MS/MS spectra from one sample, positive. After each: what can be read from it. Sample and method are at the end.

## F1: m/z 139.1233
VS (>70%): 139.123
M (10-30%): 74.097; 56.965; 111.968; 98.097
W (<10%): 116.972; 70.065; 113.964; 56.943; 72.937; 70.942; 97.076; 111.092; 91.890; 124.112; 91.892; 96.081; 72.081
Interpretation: Ion formula probably C8H15N2+. The call may need more than this one scan. Observed at 182 s.

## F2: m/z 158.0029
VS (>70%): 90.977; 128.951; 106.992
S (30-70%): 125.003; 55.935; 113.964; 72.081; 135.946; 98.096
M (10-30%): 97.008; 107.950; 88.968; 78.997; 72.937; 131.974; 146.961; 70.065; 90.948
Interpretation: No formula scored well. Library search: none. Observed at 183 s.

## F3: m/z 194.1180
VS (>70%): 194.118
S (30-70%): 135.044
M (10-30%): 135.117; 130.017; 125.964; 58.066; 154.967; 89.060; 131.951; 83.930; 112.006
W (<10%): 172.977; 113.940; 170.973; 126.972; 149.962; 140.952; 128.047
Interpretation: Ion formula probably C11H16NO2+. Observed at 184 s.

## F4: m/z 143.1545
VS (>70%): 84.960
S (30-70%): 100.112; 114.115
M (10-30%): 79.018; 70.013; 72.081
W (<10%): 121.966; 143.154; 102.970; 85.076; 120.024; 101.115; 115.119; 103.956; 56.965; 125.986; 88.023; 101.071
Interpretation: C8H19N2+; most likely C8H18N2 as [M+H]+. No structure assigned. Some main peaks are unassigned, so the spectrum may be mixed. Observed at 188 s.

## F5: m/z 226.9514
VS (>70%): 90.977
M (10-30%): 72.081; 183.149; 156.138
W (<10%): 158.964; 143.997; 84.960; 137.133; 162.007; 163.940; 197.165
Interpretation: Reads as inorganic or metal-containing ion. (p = 0.80). Observed at 188 s.

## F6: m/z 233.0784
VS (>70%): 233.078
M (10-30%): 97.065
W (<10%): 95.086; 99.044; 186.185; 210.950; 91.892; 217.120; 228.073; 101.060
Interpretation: Ion formula probably C11H14NaO4+. A better scan would help confirm this. (p = 0.69). Observed at 191 s.
Peaks:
  233.078 = precursor
  101.060 = C5H9O2+
  99.044 = C5H7O2+
  97.065 = C6H9O+
  95.086 = C7H11+

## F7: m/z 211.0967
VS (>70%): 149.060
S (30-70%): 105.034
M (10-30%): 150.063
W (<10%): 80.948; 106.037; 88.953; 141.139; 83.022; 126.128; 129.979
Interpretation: Tentatively 2-(2-Hydroxyethoxy)ethyl benzoate, O=C(OCCOCCO)c1ccccc1 (C11H14O4, [M+H]+). A better scan would help confirm this. (p = 0.57). Observed at 191 s.
Candidates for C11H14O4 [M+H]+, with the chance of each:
  2-(2-Hydroxyethoxy)ethyl benzoate, O=C(OCCOCCO)c1ccccc1 (57%)
  not listed (43%)
Peaks:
  149.060 = C9H9O2+ (loss of C2H6O2)
  105.034 = C7H5O+

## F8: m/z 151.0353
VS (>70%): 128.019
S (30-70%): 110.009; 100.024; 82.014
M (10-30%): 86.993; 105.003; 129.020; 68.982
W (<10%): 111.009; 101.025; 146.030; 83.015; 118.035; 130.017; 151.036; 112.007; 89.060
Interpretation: Reads as magnesium adduct ion (MgC5H7N2O2+). (p = 0.79). Observed at 191 s.

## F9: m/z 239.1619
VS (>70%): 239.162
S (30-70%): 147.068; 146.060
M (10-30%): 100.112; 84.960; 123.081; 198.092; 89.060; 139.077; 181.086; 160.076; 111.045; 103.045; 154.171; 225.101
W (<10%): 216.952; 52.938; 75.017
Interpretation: Small ions: 100.112 C6H14N+, 89.060 C4H9O2+. Commonly read as 89.060 (polyethylene glycol unit), though other structures fit. No formula scored well. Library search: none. Observed at 192 s.

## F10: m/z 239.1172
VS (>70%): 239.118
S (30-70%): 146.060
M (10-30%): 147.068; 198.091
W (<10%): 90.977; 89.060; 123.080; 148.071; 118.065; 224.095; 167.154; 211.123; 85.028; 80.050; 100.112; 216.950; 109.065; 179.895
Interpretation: The ion is C15H15N2O+. A better scan would help confirm this. (p = 0.91). Observed at 192 s.
Peaks:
  239.118 = precursor
  224.095 = C14H12N2O+•
  211.123 = C14H15N2+ (loss of CO)
  198.091 = C13H12NO+ (loss of C2H3N)
  147.068 = C9H9NO+•
  146.060 = C9H8NO+ (loss of C6H7N)
  123.080 = C8H11O+
  118.065 = C8H8N+
  109.065 = C7H9O+
  80.050 = C5H6N+

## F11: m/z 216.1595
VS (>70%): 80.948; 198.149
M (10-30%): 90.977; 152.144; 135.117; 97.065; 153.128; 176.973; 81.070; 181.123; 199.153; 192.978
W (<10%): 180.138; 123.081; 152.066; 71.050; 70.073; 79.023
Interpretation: The ion is C11H22NO3+. (p = 1.00). Observed at 194 s.
Peaks:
  198.149 = C11H20NO2+ (loss of H2O)
  181.123 = C11H17O2+ (loss of H2O + NH3)
  180.138 = C11H18NO+ (loss of 2 H2O)
  153.128 = C10H17O+ (loss of CH5NO2)
  152.144 = C10H18N+ (loss of CH2O2 + H2O)
  135.117 = C10H15+ (loss of CH7NO3)
  123.081 = C8H11O+ (loss of C3H11NO2)
  97.065 = C6H9O+
  81.070 = C6H9+
  71.050 = C4H7O+

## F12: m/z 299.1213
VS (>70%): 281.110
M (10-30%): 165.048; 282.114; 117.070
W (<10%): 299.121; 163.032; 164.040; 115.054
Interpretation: Tentatively Cc1ccc2nc(SCC(C)(O)c3ccccc3)[nH]c2c1 (C17H18N2OS, [M+H]+). Likely class: Benzimidazoles. (p = 0.62). Observed at 195 s.
Candidates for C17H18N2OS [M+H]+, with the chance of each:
  Cc1ccc2nc(SCC(C)(O)c3ccccc3)[nH]c2c1 (62%)
  not listed (38%)
Peaks:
  299.121 = precursor
  281.110 = C17H17N2S+ (loss of H2O)
  165.048 = C8H9N2S+
  163.032 = C8H7N2S+
  117.070 = C9H9+

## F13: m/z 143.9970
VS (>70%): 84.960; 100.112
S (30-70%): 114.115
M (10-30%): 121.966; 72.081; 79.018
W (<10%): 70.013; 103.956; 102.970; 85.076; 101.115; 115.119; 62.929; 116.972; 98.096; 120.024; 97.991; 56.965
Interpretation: Reads as inorganic or metal-containing ion. A better scan would help confirm this. (p = 0.78). Observed at 198 s.

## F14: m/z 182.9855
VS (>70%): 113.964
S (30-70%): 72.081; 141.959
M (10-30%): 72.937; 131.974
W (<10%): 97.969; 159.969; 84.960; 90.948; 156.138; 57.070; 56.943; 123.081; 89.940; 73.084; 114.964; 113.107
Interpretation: Reads as iron adduct ion (FeC5H7N2O2+). (p = 0.82). Observed at 198 s.

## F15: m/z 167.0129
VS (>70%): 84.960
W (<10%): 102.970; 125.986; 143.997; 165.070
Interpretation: Reads as inorganic or metal-containing ion. (p = 0.80). Observed at 199 s.

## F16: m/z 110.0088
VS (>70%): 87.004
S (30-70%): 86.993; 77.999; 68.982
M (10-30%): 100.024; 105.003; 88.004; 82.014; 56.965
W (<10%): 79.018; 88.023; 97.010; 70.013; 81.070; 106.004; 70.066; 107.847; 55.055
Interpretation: Reads as magnesium adduct ion (MgC3H4NO2+). (p = 0.96). Observed at 201 s.

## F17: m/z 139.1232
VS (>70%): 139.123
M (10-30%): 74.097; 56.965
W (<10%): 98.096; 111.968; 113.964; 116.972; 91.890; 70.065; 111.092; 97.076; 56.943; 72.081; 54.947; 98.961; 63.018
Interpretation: Ion formula probably C8H15N2+. The call may need more than this one scan. Observed at 208 s.

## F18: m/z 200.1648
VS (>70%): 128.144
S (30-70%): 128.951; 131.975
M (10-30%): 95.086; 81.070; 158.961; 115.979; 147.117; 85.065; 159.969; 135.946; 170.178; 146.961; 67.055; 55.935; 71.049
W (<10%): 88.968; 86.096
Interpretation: Ion formula probably C11H22NO2+. A better scan would help confirm this. (p = 0.86). Observed at 209 s.
Peaks:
  147.117 = C11H15+ (loss of 2 H2O + NH3)
  95.086 = C7H11+
  85.065 = C5H9O+
  81.070 = C6H9+
  71.049 = C4H7O+
  67.055 = C5H7+

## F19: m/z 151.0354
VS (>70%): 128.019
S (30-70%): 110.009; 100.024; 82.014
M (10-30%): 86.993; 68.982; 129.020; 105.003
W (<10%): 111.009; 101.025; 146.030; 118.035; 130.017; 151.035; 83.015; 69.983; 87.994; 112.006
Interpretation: Reads as magnesium adduct ion (MgC5H7N2O2+). (p = 0.79). Observed at 212 s.

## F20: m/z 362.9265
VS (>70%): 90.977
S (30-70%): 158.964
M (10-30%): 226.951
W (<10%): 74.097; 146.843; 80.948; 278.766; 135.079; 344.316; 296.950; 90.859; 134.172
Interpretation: Reads as salt cluster ion (C5H5O10Na6+). (p = 0.94). Observed at 215 s.

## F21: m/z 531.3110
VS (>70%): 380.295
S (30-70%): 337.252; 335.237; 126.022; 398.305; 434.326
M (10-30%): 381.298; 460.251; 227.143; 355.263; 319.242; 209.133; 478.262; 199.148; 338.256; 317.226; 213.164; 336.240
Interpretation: Ion formula probably C26H47N2O7S+. A better scan would help confirm this. (p = 0.75). Observed at 217 s.
Peaks:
  478.262 = C26H40NO5S+ (loss of 2 H2O + NH3)
  460.251 = C26H38NO4S+ (loss of H9NO3)
  434.326 = C26H44NO4+ (loss of H3NO3S)
  355.263 = C24H35O2+
  227.143 = C16H19O+
  213.164 = C16H21+
  199.148 = C15H19+
  126.022 = C2H8NO3S+

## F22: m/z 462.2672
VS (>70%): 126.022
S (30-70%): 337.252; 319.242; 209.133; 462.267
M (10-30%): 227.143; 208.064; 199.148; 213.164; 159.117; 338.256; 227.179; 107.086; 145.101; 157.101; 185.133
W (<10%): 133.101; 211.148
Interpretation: Ion formula probably C26H40NO4S+. May be an in-source fragment. (p = 0.64). Observed at 218 s.
Peaks:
  462.267 = precursor
  337.252 = C24H33O+
  319.242 = C24H31+
  227.179 = C17H23+
  227.143 = C16H19O+
  213.164 = C16H21+
  211.148 = C16H19+
  209.133 = C16H17+
  208.064 = C7H14NO4S+
  199.148 = C15H19+
  185.133 = C14H17+
  159.117 = C12H15+
  157.101 = C12H13+
  145.101 = C11H13+
  133.101 = C10H13+
  126.022 = C2H8NO3S+
  107.086 = C8H11+

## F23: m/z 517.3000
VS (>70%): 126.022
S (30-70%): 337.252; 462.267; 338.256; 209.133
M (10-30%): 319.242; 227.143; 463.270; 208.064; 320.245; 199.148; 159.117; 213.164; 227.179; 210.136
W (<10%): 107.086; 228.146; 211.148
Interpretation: [M+H]+ of C26H45NO7S; probably Taurocholic acid, CC(CCC(=O)NCCS(=O)(=O)O)C1CCC2C3C(O)CC4CC(O)CCC4(C)C3CC(O)C12C or a near isomer. Likely class: Steroids and steroid derivatives. The selected precursor is its M+1 isotope peak. (p = 0.75). Observed at 219 s.

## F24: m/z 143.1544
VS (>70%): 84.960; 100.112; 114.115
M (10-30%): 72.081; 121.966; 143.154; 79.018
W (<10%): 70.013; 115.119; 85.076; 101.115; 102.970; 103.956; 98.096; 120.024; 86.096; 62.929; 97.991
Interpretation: C8H19N2+; most likely C8H18N2 as [M+H]+. No structure assigned. (p = 0.75). Observed at 222 s.
Peaks:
  143.154 = precursor
  100.112 = C6H14N+ (loss of C2H5N)
  98.096 = C6H12N+ (loss of C2H7N)
  85.076 = C4H9N2+ (loss of C4H10)
  72.081 = C4H10N+ (loss of C4H9N)

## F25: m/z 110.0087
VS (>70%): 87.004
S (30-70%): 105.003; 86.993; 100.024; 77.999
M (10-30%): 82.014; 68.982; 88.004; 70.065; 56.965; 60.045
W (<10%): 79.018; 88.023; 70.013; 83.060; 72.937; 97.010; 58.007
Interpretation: Reads as magnesium adduct ion (MgC3H4NO2+). (p = 0.96). Observed at 223 s.

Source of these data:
Organism: Mus sp.
MS platform: Q Exactive
This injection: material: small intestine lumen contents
Project: Mice GI lumen contents
